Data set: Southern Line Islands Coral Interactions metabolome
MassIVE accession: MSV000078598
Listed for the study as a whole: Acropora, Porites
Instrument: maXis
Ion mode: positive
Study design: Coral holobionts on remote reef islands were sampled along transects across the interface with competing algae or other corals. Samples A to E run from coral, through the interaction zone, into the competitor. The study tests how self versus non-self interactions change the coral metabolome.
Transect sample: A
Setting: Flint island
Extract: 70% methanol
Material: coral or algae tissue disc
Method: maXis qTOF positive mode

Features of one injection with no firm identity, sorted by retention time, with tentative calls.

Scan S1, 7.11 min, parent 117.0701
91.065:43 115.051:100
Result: Tentative composition C9H9+. A better scan would help confirm this. Some main peaks are unassigned, so the spectrum may be mixed.

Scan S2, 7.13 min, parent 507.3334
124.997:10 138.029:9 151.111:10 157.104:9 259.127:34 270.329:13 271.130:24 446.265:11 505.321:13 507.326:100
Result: Tentative composition C27H48NaO7+. Another ion of the same compound would help confirm this.

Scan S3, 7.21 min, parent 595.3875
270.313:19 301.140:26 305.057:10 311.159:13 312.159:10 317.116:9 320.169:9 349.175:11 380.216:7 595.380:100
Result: Tentative composition C31H56NaO9+. Another ion of the same compound would help confirm this.

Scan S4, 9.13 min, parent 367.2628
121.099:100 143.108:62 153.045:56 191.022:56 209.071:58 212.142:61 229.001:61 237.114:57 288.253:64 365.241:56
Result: Tentative composition C23H36NaO2+. Another ion of the same compound would help confirm this. Some main peaks are unassigned, so the spectrum may be mixed.
